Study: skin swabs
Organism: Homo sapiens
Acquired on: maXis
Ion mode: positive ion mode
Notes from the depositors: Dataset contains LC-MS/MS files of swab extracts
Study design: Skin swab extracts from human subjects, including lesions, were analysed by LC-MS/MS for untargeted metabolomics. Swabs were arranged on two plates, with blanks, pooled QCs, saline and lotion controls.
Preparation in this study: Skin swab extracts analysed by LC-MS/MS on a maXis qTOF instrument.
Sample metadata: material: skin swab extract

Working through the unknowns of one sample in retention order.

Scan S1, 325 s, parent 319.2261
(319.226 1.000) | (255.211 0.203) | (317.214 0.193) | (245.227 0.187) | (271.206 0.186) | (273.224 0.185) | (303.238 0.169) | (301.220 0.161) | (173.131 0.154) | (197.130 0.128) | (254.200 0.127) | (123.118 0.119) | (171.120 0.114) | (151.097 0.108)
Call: Ion C20H31O3+, likely [M+H]+ of C20H30O3; structure open.

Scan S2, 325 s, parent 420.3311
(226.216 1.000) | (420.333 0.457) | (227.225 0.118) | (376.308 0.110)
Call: [M+H]+ of C22H45NO6; probably CCCCCCCCCCCC(=O)NCCOCCOCCOCCOCCO or a near isomer.
Chance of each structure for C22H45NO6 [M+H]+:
- CCCCCCCCCCCC(=O)NCCOCCOCCOCCOCCO 70%
- something else 30%
Peaks:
- 226.216: C14H28NO+
- 376.308: C20H42NO5+ (C2H4O lost)
- 420.333: C22H46NO6+ precursor

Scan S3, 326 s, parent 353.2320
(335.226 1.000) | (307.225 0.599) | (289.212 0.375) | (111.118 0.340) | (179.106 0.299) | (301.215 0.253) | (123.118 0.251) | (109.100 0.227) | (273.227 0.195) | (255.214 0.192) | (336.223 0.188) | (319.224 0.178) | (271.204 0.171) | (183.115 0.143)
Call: Tentative composition C20H33O5+.

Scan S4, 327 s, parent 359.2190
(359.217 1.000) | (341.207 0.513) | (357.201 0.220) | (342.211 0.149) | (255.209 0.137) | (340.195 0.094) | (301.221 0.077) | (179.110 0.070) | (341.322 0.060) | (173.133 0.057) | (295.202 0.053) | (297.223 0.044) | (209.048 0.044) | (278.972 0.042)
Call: Ion C20H32NaO4+, likely [M+Na]+ of C20H32O4; structure open.
Peaks:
- 173.133: C13H17+
- 295.202: C19H28NaO+ (CH2O2 + H2O lost)
- 341.207: C20H30NaO3+ (H2O lost)
- 359.217: C20H32NaO4+ precursor

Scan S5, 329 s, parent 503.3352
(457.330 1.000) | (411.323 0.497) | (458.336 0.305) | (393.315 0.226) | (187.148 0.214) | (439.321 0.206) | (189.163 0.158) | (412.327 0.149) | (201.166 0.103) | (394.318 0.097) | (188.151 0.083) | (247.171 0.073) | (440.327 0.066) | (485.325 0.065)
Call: Tentative composition C30H47O6+. This scan alone may not settle the call.
Peaks:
- 187.148: C14H19+
- 189.163: C14H21+
- 201.166: C15H21+
- 247.171: C16H23O2+
- 393.315: C28H41O+
- 411.323: C28H43O2+ (C2H4O4 lost)
- 439.321: C29H43O3+ (CH2O2 + H2O lost)
- 457.330: C29H45O4+ (CH2O2 lost)
- 485.325: C30H45O5+ (H2O lost)

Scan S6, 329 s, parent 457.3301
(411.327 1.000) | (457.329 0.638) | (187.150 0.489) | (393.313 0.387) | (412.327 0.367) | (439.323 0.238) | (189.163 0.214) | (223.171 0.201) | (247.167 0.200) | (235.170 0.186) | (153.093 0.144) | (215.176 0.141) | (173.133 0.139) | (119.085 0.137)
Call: Tentative composition C29H45O4+.
Peaks:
- 119.085: C9H11+
- 173.133: C13H17+
- 187.150: C14H19+
- 189.163: C14H21+
- 223.171: C14H23O2+
- 235.170: C15H23O2+
- 247.167: C16H23O2+
- 393.313: C28H41O+ (CH2O2 + H2O lost)
- 411.327: C28H43O2+ (CH2O2 lost)
- 439.323: C29H43O3+ (H2O lost)
- 457.329: C29H45O4+ precursor

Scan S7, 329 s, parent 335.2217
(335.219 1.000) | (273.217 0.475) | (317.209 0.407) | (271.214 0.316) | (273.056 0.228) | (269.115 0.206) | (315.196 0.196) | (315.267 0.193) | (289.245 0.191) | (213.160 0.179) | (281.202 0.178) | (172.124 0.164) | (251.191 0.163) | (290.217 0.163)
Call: Ion formula C20H31O4+; adduct and structure open. This scan alone may not settle the call. Much of the strong signal is not assigned to this ion.

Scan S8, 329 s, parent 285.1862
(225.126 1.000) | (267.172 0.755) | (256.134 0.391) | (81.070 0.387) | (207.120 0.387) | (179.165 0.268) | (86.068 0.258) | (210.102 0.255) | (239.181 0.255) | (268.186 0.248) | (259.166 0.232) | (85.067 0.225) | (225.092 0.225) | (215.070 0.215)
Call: Losses from the precursor: CH2O2 to 239.181.

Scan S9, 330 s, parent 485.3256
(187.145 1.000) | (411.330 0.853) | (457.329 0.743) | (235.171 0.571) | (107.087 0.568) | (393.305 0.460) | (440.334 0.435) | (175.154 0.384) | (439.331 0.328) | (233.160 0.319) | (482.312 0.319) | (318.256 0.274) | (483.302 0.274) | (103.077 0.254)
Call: Ion formula C30H45O5+; adduct and structure open. This scan alone may not settle the call. Much of the strong signal is not assigned to this ion.

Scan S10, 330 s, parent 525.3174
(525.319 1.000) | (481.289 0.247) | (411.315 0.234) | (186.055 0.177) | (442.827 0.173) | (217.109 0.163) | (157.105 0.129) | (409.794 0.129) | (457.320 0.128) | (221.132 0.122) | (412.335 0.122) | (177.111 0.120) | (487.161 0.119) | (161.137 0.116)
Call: Ion formula C30H46NaO6+; adduct and structure open. This ion alone may not settle the call.

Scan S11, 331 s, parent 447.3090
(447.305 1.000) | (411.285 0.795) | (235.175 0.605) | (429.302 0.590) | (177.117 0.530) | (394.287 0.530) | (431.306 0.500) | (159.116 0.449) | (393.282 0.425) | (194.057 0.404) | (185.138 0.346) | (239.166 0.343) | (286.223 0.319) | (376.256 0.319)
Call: Tentative composition C27H43O5+.
Chance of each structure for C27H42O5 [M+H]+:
- CC(CCC(=O)O)C1CCC2(C)C3C(=O)CC4C(C)(C)C(O)CCC4(C)C3C(=O)CC12C 38%
- something else 62%
Peaks:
- 159.116: C12H15+
- 239.166: C14H23O3+
- 393.282: C27H37O2+ (3 H2O lost)
- 411.285: C27H39O3+ (2 H2O lost)
- 429.302: C27H41O4+ (H2O lost)
- 447.305: C27H43O5+ precursor

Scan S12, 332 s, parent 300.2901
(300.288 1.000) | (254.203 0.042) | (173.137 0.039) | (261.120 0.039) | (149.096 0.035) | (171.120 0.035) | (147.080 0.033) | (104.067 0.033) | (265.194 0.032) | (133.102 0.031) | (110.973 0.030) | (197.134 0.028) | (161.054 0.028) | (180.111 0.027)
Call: Ion formula C18H38NO2+; adduct and structure open. This scan alone may not settle the call.

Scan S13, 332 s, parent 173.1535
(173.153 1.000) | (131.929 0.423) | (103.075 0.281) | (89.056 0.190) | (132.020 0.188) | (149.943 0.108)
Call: Ion C10H21O2+, likely [M+H]+ of C10H20O2; structure open.

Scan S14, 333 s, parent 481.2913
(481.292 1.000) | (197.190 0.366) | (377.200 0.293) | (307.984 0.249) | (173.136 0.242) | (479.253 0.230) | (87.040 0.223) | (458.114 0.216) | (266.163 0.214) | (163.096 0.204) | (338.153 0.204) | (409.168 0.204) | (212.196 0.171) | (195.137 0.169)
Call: Tentative composition C28H42NaO5+. This ion alone may not settle the call. Much of the strong signal is not assigned to this ion.

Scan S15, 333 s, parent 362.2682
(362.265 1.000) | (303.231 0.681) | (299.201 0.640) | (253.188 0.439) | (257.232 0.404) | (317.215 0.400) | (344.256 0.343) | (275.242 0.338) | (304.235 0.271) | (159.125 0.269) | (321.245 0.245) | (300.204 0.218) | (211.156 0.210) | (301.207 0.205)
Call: Tentative composition C22H36NO3+.
Peaks:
- 299.201: C20H27O2+ (C2H9NO lost)
- 303.231: C20H31O2+ (C2H5NO lost)
- 321.245: C20H33O3+ (C2H3N lost)
- 344.256: C22H34NO2+ (H2O lost)
- 362.265: C22H36NO3+ precursor

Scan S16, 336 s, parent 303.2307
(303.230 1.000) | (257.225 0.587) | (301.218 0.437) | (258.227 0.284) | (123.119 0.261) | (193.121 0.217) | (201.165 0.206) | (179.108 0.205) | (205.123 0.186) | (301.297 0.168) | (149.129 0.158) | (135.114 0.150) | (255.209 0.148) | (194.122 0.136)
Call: Ion formula C20H31O2+; adduct and structure open.

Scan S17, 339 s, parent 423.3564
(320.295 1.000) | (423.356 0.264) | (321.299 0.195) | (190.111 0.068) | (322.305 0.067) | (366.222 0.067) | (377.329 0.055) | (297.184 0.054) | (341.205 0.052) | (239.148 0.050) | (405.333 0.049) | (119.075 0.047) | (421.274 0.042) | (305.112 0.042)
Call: Tentatively CCCCCC=CCC=CCCCCCCCC(=O)NCCC[N+](C)(C)CC(=O)[O-] or a related isomer (C25H46N2O3, [M+H]+).
Chance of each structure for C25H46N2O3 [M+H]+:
- CCCCCC=CCC=CCCCCCCCC(=O)NCCC[N+](C)(C)CC(=O)[O-] 50%
- something else 50%
Peaks:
- 320.295: C21H38NO+
- 423.356: C25H47N2O3+ precursor

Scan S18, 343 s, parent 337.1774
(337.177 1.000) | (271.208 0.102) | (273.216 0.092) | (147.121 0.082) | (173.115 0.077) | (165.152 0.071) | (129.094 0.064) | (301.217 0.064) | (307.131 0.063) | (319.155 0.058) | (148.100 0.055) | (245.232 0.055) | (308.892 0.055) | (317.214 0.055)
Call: Ion formula C20H26NaO3+; adduct and structure open. This ion alone may not settle the call.

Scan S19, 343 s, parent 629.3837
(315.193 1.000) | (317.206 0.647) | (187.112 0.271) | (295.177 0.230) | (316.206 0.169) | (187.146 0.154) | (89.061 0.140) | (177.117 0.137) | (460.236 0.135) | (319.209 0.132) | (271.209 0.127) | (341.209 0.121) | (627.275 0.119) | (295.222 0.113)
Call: Ion formula C40H53O6+; adduct and structure open. This scan alone may not settle the call.

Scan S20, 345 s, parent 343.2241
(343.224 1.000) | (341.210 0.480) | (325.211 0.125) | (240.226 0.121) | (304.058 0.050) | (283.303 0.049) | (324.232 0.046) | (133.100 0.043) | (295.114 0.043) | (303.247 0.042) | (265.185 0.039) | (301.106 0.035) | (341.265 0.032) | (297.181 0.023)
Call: Tentative composition C20H32NaO3+. This ion alone may not settle the call.

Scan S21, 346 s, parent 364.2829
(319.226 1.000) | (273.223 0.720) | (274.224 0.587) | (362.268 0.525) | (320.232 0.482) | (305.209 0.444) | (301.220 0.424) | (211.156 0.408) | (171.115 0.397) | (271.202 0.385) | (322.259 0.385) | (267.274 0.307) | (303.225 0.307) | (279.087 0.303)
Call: Losses from the precursor: C2H7N to 319.226, C3H9N to 305.209.

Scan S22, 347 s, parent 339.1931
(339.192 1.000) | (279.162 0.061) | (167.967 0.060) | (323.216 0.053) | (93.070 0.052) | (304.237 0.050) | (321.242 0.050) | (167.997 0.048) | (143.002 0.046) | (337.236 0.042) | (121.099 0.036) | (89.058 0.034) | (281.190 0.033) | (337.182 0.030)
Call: Ion formula C20H28NaO3+; adduct and structure open. This ion alone may not settle the call.

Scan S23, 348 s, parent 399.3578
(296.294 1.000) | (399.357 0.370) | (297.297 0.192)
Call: [M+H]+ of C23H46N2O3; probably pendecamaine, CCCCCCCCCCCCCCCC(=O)NCCC[N+](C)(C)CC(=O)[O-] or a near isomer. Likely class: Carboxylic acids and derivatives.
Chance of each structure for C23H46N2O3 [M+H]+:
- pendecamaine, CCCCCCCCCCCCCCCC(=O)NCCC[N+](C)(C)CC(=O)[O-] 80%
- something else 20%
Peaks:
- 296.294: C19H38NO+
- 399.357: C23H47N2O3+ precursor

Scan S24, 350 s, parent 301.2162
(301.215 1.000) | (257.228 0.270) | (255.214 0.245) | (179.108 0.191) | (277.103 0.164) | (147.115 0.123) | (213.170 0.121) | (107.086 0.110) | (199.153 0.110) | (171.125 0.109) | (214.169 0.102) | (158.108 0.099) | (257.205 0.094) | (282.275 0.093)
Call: Tentative composition C20H29O2+.

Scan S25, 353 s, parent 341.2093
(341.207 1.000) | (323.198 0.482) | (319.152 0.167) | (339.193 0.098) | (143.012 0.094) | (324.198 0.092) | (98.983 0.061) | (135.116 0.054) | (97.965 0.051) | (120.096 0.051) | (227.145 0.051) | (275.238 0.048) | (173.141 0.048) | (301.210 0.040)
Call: [M+Na]+ of C20H30O3; probably Steviol, C=C1CC23CCC4C(C)(C(=O)O)CCCC4(C)C2CCC1(O)C3 or a near isomer. This ion alone may not settle the call.
Peaks:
- 227.145: C16H19O+
- 323.198: C20H28NaO2+ (H2O lost)
- 341.207: C20H30NaO3+ precursor

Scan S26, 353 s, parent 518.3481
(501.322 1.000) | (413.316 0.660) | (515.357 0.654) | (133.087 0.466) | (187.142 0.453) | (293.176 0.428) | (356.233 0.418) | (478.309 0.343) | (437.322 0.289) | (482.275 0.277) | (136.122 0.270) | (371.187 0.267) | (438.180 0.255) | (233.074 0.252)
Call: Tentative composition C30H48NO6+. This ion alone may not settle the call.
Peaks:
- 293.176: C17H25O4+
- 437.322: C26H45O5+ (C4H3NO lost)
- 501.322: C30H45O6+ (NH3 lost)

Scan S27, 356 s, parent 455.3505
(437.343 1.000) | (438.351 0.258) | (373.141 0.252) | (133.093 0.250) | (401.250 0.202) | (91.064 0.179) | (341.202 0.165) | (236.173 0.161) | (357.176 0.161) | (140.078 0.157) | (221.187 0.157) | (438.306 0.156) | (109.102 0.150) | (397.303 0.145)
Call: Tentative composition C30H47O3+. Much of the strong signal is not assigned to this ion.

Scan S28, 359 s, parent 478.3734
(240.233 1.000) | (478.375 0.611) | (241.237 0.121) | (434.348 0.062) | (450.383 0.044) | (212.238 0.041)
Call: Tentative composition C25H52NO7+.
Chance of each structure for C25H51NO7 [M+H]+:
- CCCCCCCCCCCCN(C=O)CCOCCOCCOCCOCCOCCO (in silico) 20%
- something else 80%
Peaks:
- 212.238: C14H30N+
- 240.233: C15H30NO+
- 434.348: C23H48NO6+ (C2H4O lost)
- 450.383: C24H52NO6+ (CO lost)
- 478.375: C25H52NO7+ precursor

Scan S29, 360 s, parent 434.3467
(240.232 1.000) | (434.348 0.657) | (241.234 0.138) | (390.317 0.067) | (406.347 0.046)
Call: Ion C23H48NO6+, likely [M+H]+ of C23H47NO6; structure open.
Chance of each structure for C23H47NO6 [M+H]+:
- CCCCCCCCCCCCN(C=O)CCOCCOCCOCCOCCO (in silico) 23%
- something else 77%
Peaks:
- 240.232: C15H30NO+
- 390.317: C21H44NO5+ (C2H4O lost)
- 434.348: C23H48NO6+ precursor
